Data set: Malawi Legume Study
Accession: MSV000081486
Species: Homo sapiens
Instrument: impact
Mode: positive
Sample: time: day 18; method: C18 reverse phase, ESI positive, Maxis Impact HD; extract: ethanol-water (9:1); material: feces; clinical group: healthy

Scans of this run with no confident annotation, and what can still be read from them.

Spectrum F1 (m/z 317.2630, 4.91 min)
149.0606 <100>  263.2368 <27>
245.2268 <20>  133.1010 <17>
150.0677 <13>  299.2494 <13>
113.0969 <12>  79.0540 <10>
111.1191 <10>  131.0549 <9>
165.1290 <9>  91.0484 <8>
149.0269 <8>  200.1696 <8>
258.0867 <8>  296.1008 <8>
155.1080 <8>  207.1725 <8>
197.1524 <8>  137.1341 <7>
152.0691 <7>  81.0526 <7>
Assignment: By mass alone: 113.0969 C7H13O+, 79.0540 C6H7+. No confident formula. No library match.

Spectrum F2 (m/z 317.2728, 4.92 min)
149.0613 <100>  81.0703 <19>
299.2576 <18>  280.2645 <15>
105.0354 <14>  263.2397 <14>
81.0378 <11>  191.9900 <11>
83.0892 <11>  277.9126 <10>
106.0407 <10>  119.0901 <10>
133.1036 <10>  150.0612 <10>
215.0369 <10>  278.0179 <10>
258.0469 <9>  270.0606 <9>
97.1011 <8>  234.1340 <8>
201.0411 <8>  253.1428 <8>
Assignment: Neutral losses: 3 H2O to 263.2397. By mass alone: 97.1011 C7H13+, 81.0703 C6H9+. No confident formula. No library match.

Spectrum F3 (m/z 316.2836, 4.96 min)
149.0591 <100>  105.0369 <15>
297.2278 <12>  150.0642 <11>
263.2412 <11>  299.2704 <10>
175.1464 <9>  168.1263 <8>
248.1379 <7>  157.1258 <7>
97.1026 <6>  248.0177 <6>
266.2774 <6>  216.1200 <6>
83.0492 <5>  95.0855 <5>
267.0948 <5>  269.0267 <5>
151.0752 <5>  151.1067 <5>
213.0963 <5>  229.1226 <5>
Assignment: The ion is C18H38NO3+. This scan alone may not settle the call.

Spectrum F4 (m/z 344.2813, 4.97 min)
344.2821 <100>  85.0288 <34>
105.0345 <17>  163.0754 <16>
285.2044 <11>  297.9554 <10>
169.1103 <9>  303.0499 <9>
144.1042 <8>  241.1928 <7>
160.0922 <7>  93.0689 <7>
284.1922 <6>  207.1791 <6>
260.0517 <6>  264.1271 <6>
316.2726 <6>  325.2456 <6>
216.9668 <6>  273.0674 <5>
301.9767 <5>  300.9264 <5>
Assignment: The ion is C19H38NO4+. This scan alone may not settle the call.

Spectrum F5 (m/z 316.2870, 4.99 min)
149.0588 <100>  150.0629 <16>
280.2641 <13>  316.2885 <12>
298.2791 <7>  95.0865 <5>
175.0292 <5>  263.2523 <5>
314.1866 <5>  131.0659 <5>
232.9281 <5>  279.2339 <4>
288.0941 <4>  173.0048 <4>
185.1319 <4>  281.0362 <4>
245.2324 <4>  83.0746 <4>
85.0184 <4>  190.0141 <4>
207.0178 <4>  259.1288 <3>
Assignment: The ion is C18H38NO3+. This scan alone may not settle the call.

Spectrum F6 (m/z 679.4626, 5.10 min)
679.4611 <100>[precursor]  261.2222 <21>[C18H29O+]
353.2695 <15>[C21H37O4+]  262.2261 <7>
354.2726 <6>  365.1358 <5>
234.2318 <4>  659.3663 <4>
625.6639 <4>  335.2521 <4>
676.5106 <3>  121.0987 <3>
568.5568 <3>  233.2307 <3>
385.1968 <3>  147.0634 <3>
174.0369 <2>  498.3187 <2>
117.0894 <2>  163.1563 <2>
192.1029 <2>  456.9768 <2>
Assignment: Likely PPG (11), CC(O)COC(C)COC(C)COC(C)COC(C)COC(C)COC(C)COC(C)COC(C)COC(C)COC(C)CO (C33H68O12, [M+Na]+). Another ion of the same compound would help confirm this.

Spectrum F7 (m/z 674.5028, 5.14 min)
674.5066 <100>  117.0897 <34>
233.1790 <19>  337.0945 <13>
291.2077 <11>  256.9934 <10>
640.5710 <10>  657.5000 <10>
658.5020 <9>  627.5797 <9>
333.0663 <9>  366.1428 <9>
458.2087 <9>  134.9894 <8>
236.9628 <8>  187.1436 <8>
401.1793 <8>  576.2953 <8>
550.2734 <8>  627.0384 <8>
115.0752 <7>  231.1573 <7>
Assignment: Tentative composition C33H72NO12+. This scan alone may not settle the call.

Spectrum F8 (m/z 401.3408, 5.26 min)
383.3303 <100>[C27H43O+ (loss of H2O)]  384.3384 <33>
127.1117 <32>[C8H15O+]  201.1650 <23>[C15H21+]
365.3213 <17>[C27H41+ (loss of 2 H2O)]  135.1186 <15>
189.1631 <13>[C14H21+]  133.1020 <12>[C10H13+]
147.1175 <12>[C11H15+]  401.3425 <11>[precursor]
215.1802 <9>[C16H23+]  219.1750 <9>[C15H23O+]
399.3054 <9>  145.1025 <8>[C11H13+]
175.1494 <7>[C13H19+]  149.1338 <7>[C11H17+]
355.3359 <7>[C26H43+ (loss of CH2O2)]  213.1687 <7>
243.2087 <6>  203.1790 <5>[C15H23+]
121.0985 <5>  159.1144 <5>
Assignment: Tentatively 24-oxocholesterol (LMST01010133), CC(C)C(=O)CCC(C)C1CCC2C3CC=C4CC(O)CCC4(C)C3CCC12C or a related isomer (C27H44O2, [M+H]+). Likely class: Steroids and steroid derivatives.
Structure candidates for C27H44O2 [M+H]+, most likely first: 24-oxocholesterol (LMST01010133), CC(C)C(=O)CCC(C)C1CCC2C3CC=C4CC(O)CCC4(C)C3CCC12C: 0.26 | none of these: 0.74

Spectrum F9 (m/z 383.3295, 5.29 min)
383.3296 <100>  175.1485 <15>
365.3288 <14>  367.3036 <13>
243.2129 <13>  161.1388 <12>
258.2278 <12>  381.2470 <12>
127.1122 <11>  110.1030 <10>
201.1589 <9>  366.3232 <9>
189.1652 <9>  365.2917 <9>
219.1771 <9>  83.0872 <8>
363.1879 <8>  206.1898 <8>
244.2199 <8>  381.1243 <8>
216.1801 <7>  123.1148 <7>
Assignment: The ion is C27H43O+. This scan alone may not settle the call.

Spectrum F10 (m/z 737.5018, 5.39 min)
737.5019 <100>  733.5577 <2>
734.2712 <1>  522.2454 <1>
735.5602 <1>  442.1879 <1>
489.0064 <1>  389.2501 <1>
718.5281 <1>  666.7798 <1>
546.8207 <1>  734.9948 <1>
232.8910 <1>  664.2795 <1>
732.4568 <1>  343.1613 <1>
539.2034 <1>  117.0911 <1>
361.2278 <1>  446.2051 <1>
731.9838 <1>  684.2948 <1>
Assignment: The ion is C36H74NaO13+. Another ion of the same compound would help confirm this.

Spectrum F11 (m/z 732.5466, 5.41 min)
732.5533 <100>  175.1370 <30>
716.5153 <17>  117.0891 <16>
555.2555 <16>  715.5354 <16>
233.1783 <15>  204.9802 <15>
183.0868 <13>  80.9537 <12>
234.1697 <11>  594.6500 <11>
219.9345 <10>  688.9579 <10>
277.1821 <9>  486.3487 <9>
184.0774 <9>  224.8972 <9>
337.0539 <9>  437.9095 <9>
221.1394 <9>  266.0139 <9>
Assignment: Tentative composition C36H78NO13+. This scan alone may not settle the call.

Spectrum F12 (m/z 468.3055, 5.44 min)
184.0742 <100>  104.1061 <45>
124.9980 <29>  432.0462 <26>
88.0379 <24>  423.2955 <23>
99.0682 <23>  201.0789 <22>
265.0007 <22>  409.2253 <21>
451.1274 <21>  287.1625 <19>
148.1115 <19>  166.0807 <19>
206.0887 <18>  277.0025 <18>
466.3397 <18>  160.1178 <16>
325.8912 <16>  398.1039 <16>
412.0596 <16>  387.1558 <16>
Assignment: By mass alone: 104.1061 C5H14NO+. Possible markers: 104.1061 (choline). No confident formula. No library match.

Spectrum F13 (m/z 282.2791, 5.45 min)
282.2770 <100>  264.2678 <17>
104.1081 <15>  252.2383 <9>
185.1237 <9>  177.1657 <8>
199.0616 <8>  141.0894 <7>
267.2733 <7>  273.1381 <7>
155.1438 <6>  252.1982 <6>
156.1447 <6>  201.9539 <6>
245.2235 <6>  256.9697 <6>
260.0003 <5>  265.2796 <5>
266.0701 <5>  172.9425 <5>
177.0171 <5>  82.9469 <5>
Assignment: Tentative composition C18H36NO+.

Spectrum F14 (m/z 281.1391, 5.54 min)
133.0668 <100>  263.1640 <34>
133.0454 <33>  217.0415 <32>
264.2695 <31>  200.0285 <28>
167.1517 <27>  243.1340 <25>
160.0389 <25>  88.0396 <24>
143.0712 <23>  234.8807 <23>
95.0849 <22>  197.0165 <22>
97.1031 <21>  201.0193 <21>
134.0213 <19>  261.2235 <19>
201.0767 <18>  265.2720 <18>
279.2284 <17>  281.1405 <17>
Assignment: Tentative composition C15H21O5+. This scan alone may not settle the call. Much of the strong signal is not assigned to this ion.

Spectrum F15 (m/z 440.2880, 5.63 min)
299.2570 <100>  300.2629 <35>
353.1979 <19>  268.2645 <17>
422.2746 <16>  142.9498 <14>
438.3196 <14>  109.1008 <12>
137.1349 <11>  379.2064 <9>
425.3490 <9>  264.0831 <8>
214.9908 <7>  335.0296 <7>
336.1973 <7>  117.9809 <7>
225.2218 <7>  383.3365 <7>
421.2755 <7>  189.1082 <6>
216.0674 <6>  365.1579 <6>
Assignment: By mass alone: 109.1008 C8H13+. Tentative formulas, best first: C26H38N3O3+ (score 0.10, explains 49%). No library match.

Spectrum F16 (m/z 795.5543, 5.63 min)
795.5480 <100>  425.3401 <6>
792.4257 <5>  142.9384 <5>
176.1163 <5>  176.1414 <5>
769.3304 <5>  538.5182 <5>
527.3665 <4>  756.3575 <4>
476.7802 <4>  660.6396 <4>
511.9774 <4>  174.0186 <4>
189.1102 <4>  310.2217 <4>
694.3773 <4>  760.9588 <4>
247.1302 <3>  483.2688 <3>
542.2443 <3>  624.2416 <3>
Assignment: Tentative composition C43H81NaO9P+. Another ion of the same compound would help confirm this.

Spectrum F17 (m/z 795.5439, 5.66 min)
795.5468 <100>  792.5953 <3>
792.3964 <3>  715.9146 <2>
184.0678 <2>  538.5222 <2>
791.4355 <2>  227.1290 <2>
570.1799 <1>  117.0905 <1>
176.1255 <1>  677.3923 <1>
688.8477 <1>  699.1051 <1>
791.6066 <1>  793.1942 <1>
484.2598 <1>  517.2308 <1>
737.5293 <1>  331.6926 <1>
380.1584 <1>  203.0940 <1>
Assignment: Tentative composition C39H80NaO14+. Another ion of the same compound would help confirm this.

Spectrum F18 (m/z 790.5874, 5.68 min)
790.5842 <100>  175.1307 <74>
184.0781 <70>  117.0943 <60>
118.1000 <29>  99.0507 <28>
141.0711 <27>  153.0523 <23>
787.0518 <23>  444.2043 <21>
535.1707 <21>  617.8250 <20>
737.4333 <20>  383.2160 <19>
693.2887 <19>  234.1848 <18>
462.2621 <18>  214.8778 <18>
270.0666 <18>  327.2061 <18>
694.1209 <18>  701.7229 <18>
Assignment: Tentative composition C39H84NO14+. Another ion of the same compound would help confirm this. Much of the strong signal is not assigned to this ion.

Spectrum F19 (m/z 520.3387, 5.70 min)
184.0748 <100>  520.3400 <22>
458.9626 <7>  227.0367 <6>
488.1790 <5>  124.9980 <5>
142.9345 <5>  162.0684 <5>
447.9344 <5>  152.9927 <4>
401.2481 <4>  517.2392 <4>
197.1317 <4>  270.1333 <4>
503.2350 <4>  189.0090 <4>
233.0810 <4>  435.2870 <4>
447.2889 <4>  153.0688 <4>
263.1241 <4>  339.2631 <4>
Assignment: A weak lead: LPC 18:2, C26H50NO7P, [M+H]+.

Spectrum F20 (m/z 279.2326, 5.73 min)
279.2326 <100>[precursor]  95.0858 <33>[C7H11+]
81.0709 <27>[C6H9+]  123.1186 <24>
109.1016 <14>[C8H13+]  223.1684 <11>[C14H23O2+ (loss of C4H8)]
261.2230 <11>[C18H29O+ (loss of H2O)]  137.1338 <10>[C10H17+]
209.1545 <9>[C13H21O2+ (loss of C5H10)]  107.0859 <7>[C8H11+]
173.1326 <6>  195.1353 <5>
177.1264 <5>[C12H17O+]  96.0881 <4>
149.1320 <4>[C11H17+]  147.1211 <4>
121.0999 <3>  191.1436 <3>[C13H19O+ (loss of C5H12O)]
151.1494 <3>[C11H19+]  137.0986 <3>
152.1531 <3>  181.1227 <2>[C11H17O2+ (loss of C7H14)]
Assignment: Probably FA 18:3, C18H30O2, as [M+H]+.

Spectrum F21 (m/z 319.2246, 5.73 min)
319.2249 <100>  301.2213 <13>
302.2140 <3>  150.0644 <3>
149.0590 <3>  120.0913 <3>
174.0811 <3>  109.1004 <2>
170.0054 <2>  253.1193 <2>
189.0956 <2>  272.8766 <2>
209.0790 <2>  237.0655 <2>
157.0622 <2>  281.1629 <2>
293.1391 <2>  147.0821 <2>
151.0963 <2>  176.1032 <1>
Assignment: Tentative composition C18H32NaO3+. Another ion of the same compound would help confirm this.

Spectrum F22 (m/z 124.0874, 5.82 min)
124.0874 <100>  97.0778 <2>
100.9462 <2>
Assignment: Tentative composition C6H10N3+. This scan alone may not settle the call.
